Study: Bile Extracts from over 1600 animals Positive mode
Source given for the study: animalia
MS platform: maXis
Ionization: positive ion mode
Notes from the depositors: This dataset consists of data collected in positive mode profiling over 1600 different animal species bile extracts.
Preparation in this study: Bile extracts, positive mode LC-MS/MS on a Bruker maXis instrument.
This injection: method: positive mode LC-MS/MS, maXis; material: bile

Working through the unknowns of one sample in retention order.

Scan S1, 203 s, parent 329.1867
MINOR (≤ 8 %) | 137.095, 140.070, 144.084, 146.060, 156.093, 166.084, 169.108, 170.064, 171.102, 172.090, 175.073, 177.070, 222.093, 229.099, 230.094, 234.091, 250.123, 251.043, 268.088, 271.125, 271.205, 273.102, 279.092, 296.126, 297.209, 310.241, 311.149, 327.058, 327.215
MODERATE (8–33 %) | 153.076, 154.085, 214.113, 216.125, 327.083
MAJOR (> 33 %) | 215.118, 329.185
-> Tentative composition C19H25N2O3+. This scan alone may not settle the call.
Fragment ions: 329.185 precursor; 250.123 C17H16NO+; 234.091 C16H12NO+; 215.118 C13H15N2O+; 177.070 C14H9+; 171.102 C9H15O3+; 146.060 C9H8NO+; 140.070 C7H10NO2+; 137.095 C9H13O+
Candidates for C19H24N2O3 [M+H]+, with the chance of each: 30% O=C(C1CCC(O)CC1)N1CC(=O)N2CCc3ccccc3C2C1; 70% other

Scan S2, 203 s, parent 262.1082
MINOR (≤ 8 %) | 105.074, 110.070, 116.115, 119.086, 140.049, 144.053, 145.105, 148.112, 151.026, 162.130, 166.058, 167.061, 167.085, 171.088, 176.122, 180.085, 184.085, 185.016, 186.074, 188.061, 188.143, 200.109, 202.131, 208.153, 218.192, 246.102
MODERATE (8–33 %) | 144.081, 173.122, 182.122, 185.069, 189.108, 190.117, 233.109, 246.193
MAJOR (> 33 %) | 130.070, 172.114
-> Tentative composition C14H16NO4+.
Fragment ions: 200.109 C13H14NO+; 172.114 C12H14N+; 167.085 C13H11+; 162.130 C11H16N+; 148.112 C10H14N+; 144.081 C10H10N+; 140.049 C10H6N+; 119.086 C9H11+

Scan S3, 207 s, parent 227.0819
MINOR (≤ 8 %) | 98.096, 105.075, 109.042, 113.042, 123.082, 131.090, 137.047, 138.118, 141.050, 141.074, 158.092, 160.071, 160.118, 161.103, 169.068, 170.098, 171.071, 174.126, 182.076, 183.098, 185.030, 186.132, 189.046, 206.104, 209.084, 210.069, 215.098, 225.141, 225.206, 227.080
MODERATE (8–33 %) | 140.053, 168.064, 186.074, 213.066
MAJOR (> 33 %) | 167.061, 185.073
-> C13H11N2O2+; most likely C13H10N2O2 as [M+H]+. No structure assigned. This scan alone may not settle the call.
Fragment ions: 227.080 precursor; 213.066 C12H9N2O2+; 185.073 C11H9N2O+; 167.061 C11H7N2+
Candidates for C13H10N2O2 [M+H]+, with the chance of each: 40% methyl 9H-pyrido[3,4-b]indole-3-carboxylate, COC(=O)c1cc2c(cn1)[nH]c1ccccc12; 11% COC(=O)c1nccc2c1[nH]c1ccccc12; 49% other

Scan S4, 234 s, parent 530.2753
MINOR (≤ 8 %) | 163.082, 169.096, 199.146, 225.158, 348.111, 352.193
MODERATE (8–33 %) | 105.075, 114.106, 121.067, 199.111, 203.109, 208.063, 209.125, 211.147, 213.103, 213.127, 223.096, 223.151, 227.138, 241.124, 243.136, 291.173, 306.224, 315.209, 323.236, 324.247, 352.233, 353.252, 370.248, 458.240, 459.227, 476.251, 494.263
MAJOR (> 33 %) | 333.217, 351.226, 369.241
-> C26H44NO8S+; most likely C26H43NO8S as [M+H]+. No structure assigned. Class: Steroids and steroid derivatives.
Fragment ions: 494.263 C26H40NO6S+; 476.251 C26H38NO5S+; 458.240 C26H36NO4S+; 370.248 C16H36NO8+; 369.241 C24H33O3+; 352.193 C19H30NO3S+; 348.111 C14H22NO7S+; 323.236 C23H31O+; 315.209 C24H27+; 306.224 C19H32NS+; 291.173 C21H23O+; 243.136 C16H19O2+; 223.151 C14H23S+; 223.096 C12H15O4+; 213.127 C15H17O+; 211.147 C16H19+; 199.146 C15H19+; 199.111 C14H15O+; 121.067 C8H9O+; 105.075 C5H13S+

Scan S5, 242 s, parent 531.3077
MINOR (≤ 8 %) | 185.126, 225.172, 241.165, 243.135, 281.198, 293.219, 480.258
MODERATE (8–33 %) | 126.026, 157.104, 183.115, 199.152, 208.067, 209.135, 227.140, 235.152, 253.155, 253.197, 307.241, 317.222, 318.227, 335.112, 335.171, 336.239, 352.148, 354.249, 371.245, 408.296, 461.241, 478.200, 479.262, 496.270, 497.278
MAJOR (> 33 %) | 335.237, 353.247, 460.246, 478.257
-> C26H47N2O7S+; most likely C26H43NO7S as [M+NH4]+. No structure assigned. Class: Steroids and steroid derivatives.
Fragment ions: 496.270 C26H42NO6S+; 371.245 C20H35O6+; 317.222 C19H29N2O2+; 281.198 C13H29O6+; 253.155 C13H21N2O3+; 243.135 C11H19N2O4+; 227.140 C11H19N2O3+; 199.152 C12H23S+; 183.115 C9H15N2O2+; 157.104 C9H17S+
Candidates for C26H43NO7S [M+NH4]+, with the chance of each: 48% 7-oxo-taurodeoxycholate, CC(CCC(=O)NCCS(=O)(=O)O)C1CCC2C3C(=O)CC4CC(O)CCC4(C)C3CC(O)C12C; 52% other

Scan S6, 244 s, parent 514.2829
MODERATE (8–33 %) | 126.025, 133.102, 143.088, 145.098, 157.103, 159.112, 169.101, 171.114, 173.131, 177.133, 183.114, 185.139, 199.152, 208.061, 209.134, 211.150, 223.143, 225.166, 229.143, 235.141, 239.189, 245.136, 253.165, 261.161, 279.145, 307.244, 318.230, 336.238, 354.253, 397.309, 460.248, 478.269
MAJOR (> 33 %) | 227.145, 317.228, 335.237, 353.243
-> Tentatively 7-oxo-taurodeoxycholate, CC(CCC(=O)NCCS(=O)(=O)O)C1CCC2C3C(=O)CC4CC(O)CCC4(C)C3CC(O)C12C (C26H43NO7S, [M+H]+). Class: Steroids and steroid derivatives.
Fragment ions: 354.253 C16H36NO7+; 279.145 C12H23O7+; 229.143 C12H21O4+; 209.134 C16H17+; 208.061 C10H10NO4+; 199.152 C12H23S+; 177.133 C9H21OS+; 169.101 C13H13+; 157.103 C9H17S+; 143.088 C8H15S+; 133.102 C10H13+
Candidates for C26H43NO7S [M+H]+, with the chance of each: 50% 7-oxo-taurodeoxycholate, CC(CCC(=O)NCCS(=O)(=O)O)C1CCC2C3C(=O)CC4CC(O)CCC4(C)C3CC(O)C12C; 50% other

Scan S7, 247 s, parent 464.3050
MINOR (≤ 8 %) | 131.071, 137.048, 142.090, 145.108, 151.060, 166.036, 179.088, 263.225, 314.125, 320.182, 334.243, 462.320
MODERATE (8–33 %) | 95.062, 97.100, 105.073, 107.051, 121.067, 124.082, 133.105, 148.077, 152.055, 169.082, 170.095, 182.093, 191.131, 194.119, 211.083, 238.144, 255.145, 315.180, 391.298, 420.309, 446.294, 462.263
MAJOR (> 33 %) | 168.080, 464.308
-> By mass alone: 97.100 C7H13+, 95.062 C5H7N2+. Candidate ion formulas, none certain: C24H42N5O2S+ (92% of fragment height). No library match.

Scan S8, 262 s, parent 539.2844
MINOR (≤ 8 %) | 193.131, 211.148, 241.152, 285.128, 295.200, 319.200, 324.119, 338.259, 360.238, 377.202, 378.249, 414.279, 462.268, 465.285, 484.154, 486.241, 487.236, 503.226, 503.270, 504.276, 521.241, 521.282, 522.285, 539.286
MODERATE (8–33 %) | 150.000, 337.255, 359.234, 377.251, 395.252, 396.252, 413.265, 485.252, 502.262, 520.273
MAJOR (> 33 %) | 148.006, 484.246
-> Tentatively Taurocholic acid, CC(CCC(=O)NCCS(=O)(=O)O)C1CCC2C3C(O)CC4CC(O)CCC4(C)C3CC(O)C12C or a related isomer (C26H45NO7S, [M+Na]+). What was isolated is the M+1 isotope of that ion.

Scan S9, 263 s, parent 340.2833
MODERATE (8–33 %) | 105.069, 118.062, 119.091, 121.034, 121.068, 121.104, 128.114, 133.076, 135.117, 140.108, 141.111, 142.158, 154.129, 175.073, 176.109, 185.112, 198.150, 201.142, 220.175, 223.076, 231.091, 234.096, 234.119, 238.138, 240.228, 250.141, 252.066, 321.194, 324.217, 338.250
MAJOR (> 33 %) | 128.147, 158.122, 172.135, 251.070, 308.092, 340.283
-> Ion formula C20H38NO3+; adduct and structure open. This scan alone may not settle the call. Much of the strong signal is not assigned to this ion.

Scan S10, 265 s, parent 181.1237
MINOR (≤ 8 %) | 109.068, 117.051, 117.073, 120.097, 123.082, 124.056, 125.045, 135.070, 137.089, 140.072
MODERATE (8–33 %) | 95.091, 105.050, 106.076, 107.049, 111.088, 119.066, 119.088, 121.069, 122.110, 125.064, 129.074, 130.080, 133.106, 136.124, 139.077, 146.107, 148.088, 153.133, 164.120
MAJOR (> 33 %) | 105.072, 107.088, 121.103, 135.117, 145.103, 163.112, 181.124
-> Tentative composition C11H17O2+. This scan alone may not settle the call.
Fragment ions: 181.124 precursor; 163.112 C11H15O+; 145.103 C11H13+; 139.077 C8H11O2+; 135.117 C10H15+; 123.082 C8H11O+; 121.103 C9H13+; 107.049 C7H7O+

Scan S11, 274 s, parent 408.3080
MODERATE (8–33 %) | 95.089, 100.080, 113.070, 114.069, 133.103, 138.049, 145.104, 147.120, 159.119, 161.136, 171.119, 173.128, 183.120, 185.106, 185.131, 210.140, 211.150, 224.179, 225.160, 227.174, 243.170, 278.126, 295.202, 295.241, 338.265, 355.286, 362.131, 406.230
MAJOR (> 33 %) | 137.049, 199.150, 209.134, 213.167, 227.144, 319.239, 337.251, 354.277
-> C24H42NO4+; most likely C24H41NO4 as [M+H]+. No structure assigned.

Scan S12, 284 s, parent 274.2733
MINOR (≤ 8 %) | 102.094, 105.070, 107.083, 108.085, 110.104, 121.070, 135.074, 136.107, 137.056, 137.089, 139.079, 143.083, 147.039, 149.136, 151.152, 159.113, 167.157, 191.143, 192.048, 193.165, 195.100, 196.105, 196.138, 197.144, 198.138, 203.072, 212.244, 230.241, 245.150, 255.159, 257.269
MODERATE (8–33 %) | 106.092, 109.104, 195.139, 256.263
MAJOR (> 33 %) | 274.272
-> Tentative composition C16H36NO2+.

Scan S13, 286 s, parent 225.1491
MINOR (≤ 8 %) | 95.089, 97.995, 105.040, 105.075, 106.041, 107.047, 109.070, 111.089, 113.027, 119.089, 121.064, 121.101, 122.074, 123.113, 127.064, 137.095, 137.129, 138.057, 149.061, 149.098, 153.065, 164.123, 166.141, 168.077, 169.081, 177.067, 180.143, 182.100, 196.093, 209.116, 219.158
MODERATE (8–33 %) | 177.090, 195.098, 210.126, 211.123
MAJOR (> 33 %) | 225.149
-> Ion formula C13H21O3+; adduct and structure open. This scan alone may not settle the call.

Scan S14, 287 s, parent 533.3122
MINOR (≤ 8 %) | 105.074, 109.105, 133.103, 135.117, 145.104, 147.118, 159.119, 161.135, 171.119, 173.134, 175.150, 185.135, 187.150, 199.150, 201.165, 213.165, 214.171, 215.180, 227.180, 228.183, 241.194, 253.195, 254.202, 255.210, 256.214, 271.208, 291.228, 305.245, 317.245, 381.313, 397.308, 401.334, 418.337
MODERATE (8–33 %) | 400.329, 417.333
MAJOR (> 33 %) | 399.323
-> Ion formula C27H49O8S+; adduct and structure open. Much of the strong signal is not assigned to this ion.

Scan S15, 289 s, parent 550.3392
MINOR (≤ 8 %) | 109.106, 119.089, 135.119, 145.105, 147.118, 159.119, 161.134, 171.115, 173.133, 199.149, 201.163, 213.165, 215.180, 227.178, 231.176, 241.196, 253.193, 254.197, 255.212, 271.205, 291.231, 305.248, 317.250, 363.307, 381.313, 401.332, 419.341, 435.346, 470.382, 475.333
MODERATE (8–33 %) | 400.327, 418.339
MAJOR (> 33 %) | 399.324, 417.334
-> C27H52NO8S+; most likely C27H48O8S as [M+NH4]+. No structure assigned.

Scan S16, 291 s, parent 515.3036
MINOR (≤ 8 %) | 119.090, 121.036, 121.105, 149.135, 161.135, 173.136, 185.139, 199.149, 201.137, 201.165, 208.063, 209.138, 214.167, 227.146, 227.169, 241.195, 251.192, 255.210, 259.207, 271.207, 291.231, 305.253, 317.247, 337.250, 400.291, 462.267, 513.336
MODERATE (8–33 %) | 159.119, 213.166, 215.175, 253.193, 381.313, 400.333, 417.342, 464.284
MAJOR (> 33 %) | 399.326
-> [M+H-H2O]+ of C27H48O8S; probably 5b-Cyprinol sulfate, CC(CCCC(CO)COS(=O)(=O)O)C1CCC2C3C(O)CC4CC(O)CCC4(C)C3CC(O)C12C or a near isomer. Class: Steroids and steroid derivatives.
Fragment ions: 417.342 C27H45O3+; 399.326 C24H47O2S+; 317.247 C21H33O2+; 305.253 C17H37O2S+; 291.231 C19H31O2+; 255.210 C19H27+; 241.195 C18H25+; 199.149 C15H19+; 173.136 C10H21S+; 161.135 C9H21S+; 159.119 C12H15+; 149.135 C11H17+; 119.090 C6H15S+
Candidates for C27H48O8S [M+H-H2O]+, with the chance of each: 15% 5b-Cyprinol sulfate, CC(CCCC(CO)COS(=O)(=O)O)C1CCC2C3C(O)CC4CC(O)CCC4(C)C3CC(O)C12C; 4% CC(CCCC(CO)CO)C1CCC2C3C(O)CC4CC(OS(=O)(=O)O)CCC4(C)C3CC(O)C12C; 81% other
